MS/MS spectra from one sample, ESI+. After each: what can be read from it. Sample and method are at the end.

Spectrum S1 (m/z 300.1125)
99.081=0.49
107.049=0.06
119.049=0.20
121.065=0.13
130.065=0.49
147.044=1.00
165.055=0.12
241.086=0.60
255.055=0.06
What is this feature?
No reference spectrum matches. No formula scored well. Low-mass fragments fit 130.065 C9H8N+, 121.065 C8H9O+, 107.049 C7H7O+, 99.081 C6H11O+. Commonly read as 130.065 (indole methylene), though other structures fit. RT = 7.6 min

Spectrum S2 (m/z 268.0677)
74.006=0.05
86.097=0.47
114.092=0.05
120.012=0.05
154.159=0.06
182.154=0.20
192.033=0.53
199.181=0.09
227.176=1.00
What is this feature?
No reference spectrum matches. No formula scored well. Low-mass fragments fit 86.097 C5H12N+. Commonly read as 86.097 (leucine or isoleucine immonium), though other structures fit. RT = 7.4 min

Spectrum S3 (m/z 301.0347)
130.065=0.19
131.069=0.20
217.050=0.04 <C12H9O4+ (C3O3 lost)>
229.050=0.02 <C13H9O4+ (C2O3 lost)>
245.045=0.06 <C13H9O5+ (C2O2 lost)>
255.029=0.11
257.045=0.02 <C14H9O5+ (CO2 lost)>
273.040=0.38 <C14H9O6+ (CO lost)>
283.024=0.24
301.035=1.00 <C15H9O7+ precursor>
Annotation?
Tentatively Demethylwedelolactone, O=c1oc2cc(O)cc(O)c2c2oc3cc(O)c(O)cc3c12 or a related isomer (C15H8O7, [M+H]+). Confidence 0.54. RT = 7.4 min.
Chance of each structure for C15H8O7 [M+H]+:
  0.22 Demethylwedelolactone, O=c1oc2cc(O)cc(O)c2c2oc3cc(O)c(O)cc3c12
  0.07 O=c1c(O)cc2c(O)oc3c(=O)c(O)cc4c3c2c1CC=4O
  0.06 Isodemethylwedelolactone, O=c1oc2c(O)cc(O)cc2c2oc3cc(O)c(O)cc3c12
  0.03 O=c1cc2oc(O)cc3c4cc(O)c(O)c(O)c4oc(c1)c23 (in silico)
  0.62 none of these

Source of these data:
Source given for the study: 818|Bacteroides thetaiotaomicron
Instrument: Q Exactive
Study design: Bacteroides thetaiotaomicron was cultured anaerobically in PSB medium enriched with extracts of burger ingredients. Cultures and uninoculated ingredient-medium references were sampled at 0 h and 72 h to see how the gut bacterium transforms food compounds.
This injection: medium: PSB; time: 72 h; treatment: Onions extract; method: C18 reverse phase, positive mode, Q Exactive; extract: C18 SPE, methanol-water (1:1)
Study: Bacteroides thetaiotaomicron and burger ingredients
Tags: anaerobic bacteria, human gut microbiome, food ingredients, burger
